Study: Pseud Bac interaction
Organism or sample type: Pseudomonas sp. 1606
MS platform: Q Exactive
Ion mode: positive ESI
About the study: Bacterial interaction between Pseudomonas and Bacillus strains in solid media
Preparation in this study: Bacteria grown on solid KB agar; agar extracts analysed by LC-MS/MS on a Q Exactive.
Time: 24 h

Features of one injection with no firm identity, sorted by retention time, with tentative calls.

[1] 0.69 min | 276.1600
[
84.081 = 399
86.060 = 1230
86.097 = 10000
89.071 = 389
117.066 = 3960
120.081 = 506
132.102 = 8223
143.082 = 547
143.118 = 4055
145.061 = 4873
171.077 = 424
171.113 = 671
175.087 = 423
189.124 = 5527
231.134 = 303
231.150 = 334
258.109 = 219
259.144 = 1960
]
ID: Fragments with one fitting formula: 143.118 C7H15N2O+, 132.102 C6H14NO2+, 120.081 C8H10N+, 86.097 C5H12N+, 86.060 C4H8NO+. Often a marker: 86.097 (leucine or isoleucine immonium); isomers are possible.

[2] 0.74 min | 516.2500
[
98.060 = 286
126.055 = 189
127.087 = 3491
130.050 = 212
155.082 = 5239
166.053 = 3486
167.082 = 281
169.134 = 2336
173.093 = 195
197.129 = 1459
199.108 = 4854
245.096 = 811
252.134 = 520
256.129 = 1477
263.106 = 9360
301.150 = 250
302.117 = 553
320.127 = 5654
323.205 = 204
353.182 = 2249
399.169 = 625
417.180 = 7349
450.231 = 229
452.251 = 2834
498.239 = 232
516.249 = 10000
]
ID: C22H38N5O7S+; most likely C22H37N5O7S as [M+H]+. No structure assigned. Estimated probability 0.83.
Peak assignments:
- 127.087 C6H11N2O+
- 155.082 C7H11N2O2+
- 166.053 C5H12NO3S+
- 169.134 C9H17N2O+
- 197.129 C10H17N2O2+
- 199.108 C9H15N2O3+
- 252.134 C12H18N3O3+
- 256.129 C11H18N3O4+
- 302.117 C12H20N3O4S+
- 353.182 C16H25N4O5+
- 399.169 C17H27N4O5S+
- 417.180 C17H29N4O6S+ loss of C5H9NO
- 452.251 C21H34N5O6+ loss of CH4OS
- 516.249 C22H38N5O7S+ precursor

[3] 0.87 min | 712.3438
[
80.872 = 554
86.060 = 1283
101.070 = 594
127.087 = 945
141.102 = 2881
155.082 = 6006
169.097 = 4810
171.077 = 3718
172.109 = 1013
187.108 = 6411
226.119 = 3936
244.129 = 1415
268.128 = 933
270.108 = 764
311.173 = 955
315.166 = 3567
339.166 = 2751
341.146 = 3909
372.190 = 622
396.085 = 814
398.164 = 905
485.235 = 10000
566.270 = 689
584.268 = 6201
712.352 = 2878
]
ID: Fragments with one fitting formula: 171.077 C7H11N2O3+, 155.082 C7H11N2O2+, 127.087 C6H11N2O+, 101.070 C4H9N2O+, 86.060 C4H8NO+.

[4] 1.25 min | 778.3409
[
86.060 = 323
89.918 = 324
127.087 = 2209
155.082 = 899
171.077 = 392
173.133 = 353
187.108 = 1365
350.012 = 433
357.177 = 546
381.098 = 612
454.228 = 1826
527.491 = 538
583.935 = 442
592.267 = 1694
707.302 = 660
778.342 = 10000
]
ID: Fragments with one fitting formula: 173.133 C13H17+, 155.082 C7H11N2O2+, 127.087 C6H11N2O+, 86.060 C4H8NO+.

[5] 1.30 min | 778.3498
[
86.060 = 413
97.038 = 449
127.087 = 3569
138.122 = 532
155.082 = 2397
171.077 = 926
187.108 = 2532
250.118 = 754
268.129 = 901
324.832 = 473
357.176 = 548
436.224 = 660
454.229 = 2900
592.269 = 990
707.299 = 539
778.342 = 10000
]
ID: Fragments with one fitting formula: 155.082 C7H11N2O2+, 127.087 C6H11N2O+, 86.060 C4H8NO+.

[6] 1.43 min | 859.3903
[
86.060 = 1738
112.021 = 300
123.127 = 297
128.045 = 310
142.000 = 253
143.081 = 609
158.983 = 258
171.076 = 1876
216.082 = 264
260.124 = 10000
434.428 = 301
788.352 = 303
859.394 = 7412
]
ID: Tentative composition C36H56N10NaO13+. This ion alone may not settle the call. Estimated probability 0.59.
Peak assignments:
- 86.060 C4H8NO+
- 143.081 C6H11N2O2+
- 171.076 C7H11N2O3+
- 859.394 C36H56N10NaO13+ precursor

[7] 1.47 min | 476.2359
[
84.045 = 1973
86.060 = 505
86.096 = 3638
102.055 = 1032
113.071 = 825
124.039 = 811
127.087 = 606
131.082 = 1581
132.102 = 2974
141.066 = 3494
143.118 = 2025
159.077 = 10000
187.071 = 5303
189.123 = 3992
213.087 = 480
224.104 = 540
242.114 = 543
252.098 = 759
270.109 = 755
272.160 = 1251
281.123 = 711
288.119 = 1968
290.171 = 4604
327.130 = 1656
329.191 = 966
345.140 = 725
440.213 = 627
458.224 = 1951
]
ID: Mass differences fit H2O to 458.224. Fragments with one fitting formula: 159.077 C6H11N2O3+, 141.066 C6H9N2O2+, 131.082 C5H11N2O2+, 127.087 C6H11N2O+, 124.039 C6H6NO2+, 113.071 C5H9N2O+, 102.055 C4H8NO2+, 86.096 C5H12N+, 86.060 C4H8NO+, 84.045 C4H6NO+. Often a marker: 86.096 (leucine or isoleucine immonium), 84.045 (glutamate or glutamine fragment); isomers are possible.

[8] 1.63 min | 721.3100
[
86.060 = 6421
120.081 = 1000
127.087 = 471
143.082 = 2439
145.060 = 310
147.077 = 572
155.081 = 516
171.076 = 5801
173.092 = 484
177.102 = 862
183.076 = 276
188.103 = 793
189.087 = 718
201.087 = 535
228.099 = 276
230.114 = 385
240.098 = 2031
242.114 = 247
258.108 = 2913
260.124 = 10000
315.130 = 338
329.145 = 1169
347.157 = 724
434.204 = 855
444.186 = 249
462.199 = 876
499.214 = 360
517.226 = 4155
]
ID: Ranked ion formulas (unconfirmed): C38H49N4O6S2+ (score 0.38, explains 100%). Fragments with one fitting formula: 171.076 C7H11N2O3+, 147.077 C5H11N2O3+, 143.082 C6H11N2O2+, 120.081 C8H10N+, 86.060 C4H8NO+.

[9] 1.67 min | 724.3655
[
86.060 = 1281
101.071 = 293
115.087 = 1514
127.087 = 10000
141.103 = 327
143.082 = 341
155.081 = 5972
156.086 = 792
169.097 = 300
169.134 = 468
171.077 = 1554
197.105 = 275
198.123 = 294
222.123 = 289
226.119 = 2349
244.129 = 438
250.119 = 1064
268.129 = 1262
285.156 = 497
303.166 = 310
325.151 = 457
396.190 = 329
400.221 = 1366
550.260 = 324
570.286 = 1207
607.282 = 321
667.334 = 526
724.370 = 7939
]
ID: Fragments with one fitting formula: 171.077 C7H11N2O3+, 155.081 C7H11N2O2+, 127.087 C6H11N2O+, 115.087 C5H11N2O+, 86.060 C4H8NO+.

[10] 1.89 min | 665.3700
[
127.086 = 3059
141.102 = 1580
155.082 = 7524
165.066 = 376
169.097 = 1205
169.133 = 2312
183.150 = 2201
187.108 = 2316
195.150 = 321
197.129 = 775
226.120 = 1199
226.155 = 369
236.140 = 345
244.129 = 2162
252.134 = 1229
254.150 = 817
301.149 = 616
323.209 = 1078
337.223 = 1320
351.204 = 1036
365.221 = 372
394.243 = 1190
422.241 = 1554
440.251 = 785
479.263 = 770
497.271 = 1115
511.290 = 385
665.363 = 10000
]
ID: Fragments with one fitting formula: 155.082 C7H11N2O2+, 141.102 C7H13N2O+, 127.086 C6H11N2O+.

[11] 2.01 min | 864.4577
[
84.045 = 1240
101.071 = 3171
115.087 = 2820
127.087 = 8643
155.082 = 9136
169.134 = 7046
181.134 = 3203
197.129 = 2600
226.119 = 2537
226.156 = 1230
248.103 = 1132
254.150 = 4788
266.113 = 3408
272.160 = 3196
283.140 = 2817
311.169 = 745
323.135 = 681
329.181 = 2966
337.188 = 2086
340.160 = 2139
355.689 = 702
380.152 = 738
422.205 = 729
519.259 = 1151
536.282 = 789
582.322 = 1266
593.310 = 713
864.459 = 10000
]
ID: Fragments with one fitting formula: 169.134 C9H17N2O+, 155.082 C7H11N2O2+, 127.087 C6H11N2O+, 115.087 C5H11N2O+, 101.071 C4H9N2O+, 84.045 C4H6NO+.

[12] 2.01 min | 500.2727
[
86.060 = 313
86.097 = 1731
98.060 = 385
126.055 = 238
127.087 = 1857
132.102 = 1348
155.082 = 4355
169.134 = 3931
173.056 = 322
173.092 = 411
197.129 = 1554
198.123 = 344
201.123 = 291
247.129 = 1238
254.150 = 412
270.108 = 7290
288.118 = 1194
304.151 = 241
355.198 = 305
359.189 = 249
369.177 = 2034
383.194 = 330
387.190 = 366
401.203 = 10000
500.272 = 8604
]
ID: Fragments with one fitting formula: 155.082 C7H11N2O2+, 132.102 C6H14NO2+, 127.087 C6H11N2O+, 86.097 C5H12N+. Often a marker: 86.097 (leucine or isoleucine immonium); isomers are possible.

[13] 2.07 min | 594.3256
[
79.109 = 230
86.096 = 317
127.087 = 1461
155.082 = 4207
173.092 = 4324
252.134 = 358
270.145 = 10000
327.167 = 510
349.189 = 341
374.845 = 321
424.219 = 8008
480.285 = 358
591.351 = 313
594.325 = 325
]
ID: Tentative composition C27H44N7O8+. This ion alone may not settle the call. Estimated probability 0.90.
Peak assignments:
- 127.087 C6H11N2O+
- 155.082 C7H11N2O2+
- 173.092 C7H13N2O3+
- 270.145 C12H20N3O4+
- 327.167 C14H23N4O5+
- 424.219 C19H30N5O6+
- 594.325 C27H44N7O8+ precursor

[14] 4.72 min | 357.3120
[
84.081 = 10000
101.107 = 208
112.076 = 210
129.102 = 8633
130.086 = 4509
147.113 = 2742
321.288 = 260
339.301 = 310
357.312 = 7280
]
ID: C20H41N2O3+; most likely C20H40N2O3 as [M+H]+. No structure assigned. Likely class: Carboxylic acids and derivatives. Estimated probability 0.96.
Structure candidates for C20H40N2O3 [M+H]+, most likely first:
- N6-myristoyl lysine, CCCCCCCCCCCCCC(=O)NCCCCC(N)C(=O)O, p=13%
- Lys-C14:0, CCCCCCCCCCCCCC(=O)NC(CCCCN)C(=O)O, p=13%
- other, p=74%
Peak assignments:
- 84.081 C5H10N+
- 129.102 C6H13N2O+
- 130.086 C6H12NO2+
- 147.113 C6H15N2O2+
- 357.312 C20H41N2O3+ precursor

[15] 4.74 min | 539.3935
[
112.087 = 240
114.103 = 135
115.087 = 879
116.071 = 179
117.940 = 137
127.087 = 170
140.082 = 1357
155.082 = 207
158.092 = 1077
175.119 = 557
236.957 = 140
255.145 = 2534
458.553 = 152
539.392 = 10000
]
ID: Fragments with one fitting formula: 158.092 C6H12N3O2+, 155.082 C7H11N2O2+, 127.087 C6H11N2O+, 116.071 C5H10NO2+, 115.087 C5H11N2O+, 114.103 C5H12N3+.
